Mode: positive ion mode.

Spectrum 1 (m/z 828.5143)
87.0437 234 C4H7O2+
89.0593 999 C4H9O2+
103.0381 51 C4H7O3+
107.0692 31
117.0902 28
131.0694 48 C6H11O3+
133.0856 571 C6H13O3+
177.1115 59 C8H17O4+
205.0907 26
[M+NH4]+ of C36H74O19; best candidate, uncertain: OCCOCCOCCOCCOCCOCCOCCOCCOCCOCCOCCOCCOCCOCCOCCOCCOCCOCCO. Class: Organooxygen compounds. Confidence 0.70. It comes off at 8.0 min.
Candidates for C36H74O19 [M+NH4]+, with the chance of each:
  OCCOCCOCCOCCOCCOCCOCCOCCOCCOCCOCCOCCOCCOCCOCCOCCOCCOCCO 70%
  none of these 30%

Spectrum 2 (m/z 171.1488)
72.0441 175 C3H6NO+ loss of C6H13N
83.0852 58 C6H11+ loss of C3H8N2O
89.0706 406 C3H9N2O+ loss of C6H10
143.0853 11
156.0932 13
171.1489 999 C9H19N2O+ (precursor)
Likely formula C9H18N2O ([M+H]+, ion C9H19N2O+). Confidence 0.90. It comes off at 8.0 min.
Candidates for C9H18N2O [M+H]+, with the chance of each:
  3-Cyclohexyl-1,1-dimethylurea, CN(C)C(=O)NC1CCCCC1 28%
  none of these 72%

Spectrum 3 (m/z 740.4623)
87.0437 149 C4H7O2+
89.0593 999 C4H9O2+ (piece *CCOCCO)
107.0699 78 C4H11O3+ (piece *OCCOCCO)
131.0700 41 C6H11O3+
133.0857 456 C6H13O3+ (piece *CCOCCOCCO)
177.1117 43 C8H17O4+ (piece *CCOCCOCCOCCO)
[M+NH4]+ of C32H66O17, probably HO-PEG16-OH, OCCOCCOCCOCCOCCOCCOCCOCCOCCOCCOCCOCCOCCOCCOCCOCCO. Class: Organooxygen compounds. Confidence 0.84. It comes off at 8.1 min.
Candidates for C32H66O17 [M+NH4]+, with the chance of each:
  HO-PEG16-OH, OCCOCCOCCOCCOCCOCCOCCOCCOCCOCCOCCOCCOCCOCCOCCOCCO 84%
  none of these 16%

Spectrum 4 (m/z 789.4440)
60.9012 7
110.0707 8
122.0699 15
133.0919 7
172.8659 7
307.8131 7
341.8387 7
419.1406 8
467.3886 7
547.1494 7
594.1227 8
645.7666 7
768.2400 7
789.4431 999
Ion formula C34H70NaO18+; adduct and structure open. Another ion of the same compound would help confirm this. It comes off at 8.1 min.

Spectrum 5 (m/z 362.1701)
136.1118 135 C9H14N+
151.0500 85 C7H7N2O2+
165.0656 60 C8H9N2O2+
180.1016 999 C10H14NO2+
181.1051 87
183.0760 110 C8H11N2O3+
213.1385 72 C14H17N2+
241.1334 195 C15H17N2O+
258.1596 143 C15H20N3O+
259.0947 92
284.1389 111 C16H18N3O2+ loss of C2H6O3
285.1211 65
302.1495 601 C16H20N3O3+ loss of C2H4O2
303.1527 94
Ion formula probably C18H24N3O5+. Confidence 0.64. It comes off at 8.1 min.

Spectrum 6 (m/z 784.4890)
87.0437 210 C4H7O2+
89.0594 999 C4H9O2+ (piece *CCOCCO)
90.0622 27
107.0700 69 C4H11O3+ (piece *OCCOCCO)
117.0903 22
131.0699 41 C6H11O3+
133.0857 491 C6H13O3+ (piece *CCOCCOCCO)
177.1113 44 C8H17O4+ (piece *CCOCCOCCOCCO)
[M+NH4]+ of C34H70O18, probably HO-PEG17-OH, OCCOCCOCCOCCOCCOCCOCCOCCOCCOCCOCCOCCOCCOCCOCCOCCOCCO. Class: Organooxygen compounds. Confidence 0.87. It comes off at 8.2 min.
Candidates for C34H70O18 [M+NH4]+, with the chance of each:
  HO-PEG17-OH, OCCOCCOCCOCCOCCOCCOCCOCCOCCOCCOCCOCCOCCOCCOCCOCCOCCO 87%
  none of these 13%

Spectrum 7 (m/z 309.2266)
57.0334 44 C3H5O+
59.0488 999 C3H7O+
117.0906 304 C6H13O2+
151.1117 42 C10H15O+
175.1111 45
203.1058 66
217.1221 52
231.1013 42
231.1371 47
249.1116 56
263.1268 44
265.0601 80
281.0906 45
291.1689 52
Likely formula C15H32O6 ([M+H]+, ion C15H33O6+). This scan alone may not settle the call. Confidence 0.88. It comes off at 8.2 min.
Candidates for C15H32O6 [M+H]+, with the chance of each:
  PPG (5), CC(O)COC(C)COC(C)COC(C)COC(C)CO 30%
  CC(O)COC(C)COCC(C)OCC(C)OCC(C)O 20%
  none of these 50%

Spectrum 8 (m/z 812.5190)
87.0437 208 C4H7O2+
89.0593 999 C4H9O2+
90.0623 33
103.0387 141 C4H7O3+
107.0694 36
113.0594 22
117.0906 26
122.0711 30
131.0701 63 C6H11O3+
133.0856 551 C6H13O3+
134.0885 32
177.1125 66 C8H17O4+
Likely formula C36H74O18 ([M+NH4]+, ion C36H78NO18+). Class: Organooxygen compounds. This scan alone may not settle the call. Confidence 0.85. It comes off at 8.3 min.
Candidates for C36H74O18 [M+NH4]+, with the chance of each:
  CCC(COCCOCCOCCOCCOCCO)(COCCOCCOCCOCCOCCO)COCCOCCOCCOCCOCCO 29%
  CCC(COCCOCCOCCOCCO)(COCCOCCOCCOCCO)COCCOCCOCCOCCOCCOCCOCCO (in silico) 4%
  CCC(CO)(COCCOCCOCCOCCOCCOCCOCCO)COCCOCCOCCOCCOCCOCCOCCOCCO (in silico) 3%
  none of these 64%

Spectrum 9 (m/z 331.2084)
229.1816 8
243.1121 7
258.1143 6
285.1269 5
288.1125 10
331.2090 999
Ion formula C15H32NaO6+; adduct and structure open. Another ion of the same compound would help confirm this. It comes off at 8.3 min.

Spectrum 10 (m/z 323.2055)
59.0489 819 C3H7O+
85.0644 45 C5H9O+
85.0756 95
103.0751 181 C5H11O2+
105.0696 36
117.0907 50 C6H13O2+
131.0700 999 C6H11O3+
154.1466 51
193.0131 58
217.0860 40
254.1994 42
259.1329 39
277.1396 52
305.1360 45
Likely formula C15H30O7 ([M+H]+, ion C15H31O7+). Confidence 0.83. It comes off at 8.4 min.
Candidates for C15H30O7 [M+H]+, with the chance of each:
  CC(O)COC(C)COC(C)COC(C)COC(C)C(=O)O (in silico) 14%
  none of these 86%

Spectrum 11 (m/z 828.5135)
87.0436 238 C4H7O2+
89.0593 999 C4H9O2+ (piece *CCOCCO)
90.0622 23
107.0698 52 C4H11O3+ (piece *OCCOCCO)
113.0589 22
117.0900 32
131.0692 40
133.0855 552 C6H13O3+ (piece *CCOCCOCCO)
162.0365 20
177.1113 60 C8H17O4+ (piece *CCOCCOCCOCCO)
[M+NH4]+ of C36H74O19, probably OCCOCCOCCOCCOCCOCCOCCOCCOCCOCCOCCOCCOCCOCCOCCOCCOCCOCCO. Class: Organooxygen compounds. Confidence 0.70. It comes off at 8.4 min.
Candidates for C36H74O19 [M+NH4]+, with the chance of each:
  OCCOCCOCCOCCOCCOCCOCCOCCOCCOCCOCCOCCOCCOCCOCCOCCOCCOCCO 70%
  none of these 30%

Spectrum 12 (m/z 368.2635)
59.0488 280 C3H7O+
103.0750 143 C5H11O2+
109.0644 33
117.0905 58 C6H13O2+
131.0699 999 C6H11O3+
142.0864 96
168.1015 39
190.1583 252 C13H20N+
233.1166 61
336.1714 67
337.1761 54
338.1858 39
350.1561 46
Ion formula probably C17H38NO7+. Confidence 0.66. It comes off at 8.5 min.

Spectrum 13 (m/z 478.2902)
102.0659 103 C3H8N3O+
418.2583 22
436.2695 37 C24H38NO6+ loss of CH2N2
443.2530 38 C25H35N2O5+ loss of H2O + NH3
460.2802 902 C25H38N3O5+ loss of H2O
461.2834 242
478.2907 999 C25H40N3O6+ (precursor)
Likely formula C25H39N3O6 ([M+H]+, ion C25H40N3O6+). Confidence 0.88. It comes off at 8.6 min.

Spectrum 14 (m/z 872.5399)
87.0436 208 C4H7O2+
89.0593 999 C4H9O2+ (piece *CCOCCO)
107.0691 64 C4H11O3+ (piece *OCCOCCO)
117.0901 50 C6H13O2+
133.0856 523 C6H13O3+ (piece *CCOCCOCCO)
177.1111 80 C8H17O4+ (piece *CCOCCOCCOCCO)
[M+NH4]+ of C38H78O20, probably OCCOCCOCCOCCOCCOCCOCCOCCOCCOCCOCCOCCOCCOCCOCCOCCOCCOCCOCCO. Class: Organooxygen compounds. Confidence 0.73. It comes off at 8.6 min.
Candidates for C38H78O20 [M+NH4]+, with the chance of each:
  OCCOCCOCCOCCOCCOCCOCCOCCOCCOCCOCCOCCOCCOCCOCCOCCOCCOCCOCCO 73%
  none of these 27%

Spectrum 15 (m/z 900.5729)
87.0436 273 C4H7O2+
89.0593 999 C4H9O2+
103.0385 243 C4H7O3+
107.0695 42 C4H11O3+
117.0901 37
131.0692 61 C6H11O3+
133.0854 554 C6H13O3+
177.1104 81
Ion formula probably C40H86NO20+. Confidence 0.51. It comes off at 8.7 min.

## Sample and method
Source given for the study: environmental samples
Acquired on: Q Exactive
Preparation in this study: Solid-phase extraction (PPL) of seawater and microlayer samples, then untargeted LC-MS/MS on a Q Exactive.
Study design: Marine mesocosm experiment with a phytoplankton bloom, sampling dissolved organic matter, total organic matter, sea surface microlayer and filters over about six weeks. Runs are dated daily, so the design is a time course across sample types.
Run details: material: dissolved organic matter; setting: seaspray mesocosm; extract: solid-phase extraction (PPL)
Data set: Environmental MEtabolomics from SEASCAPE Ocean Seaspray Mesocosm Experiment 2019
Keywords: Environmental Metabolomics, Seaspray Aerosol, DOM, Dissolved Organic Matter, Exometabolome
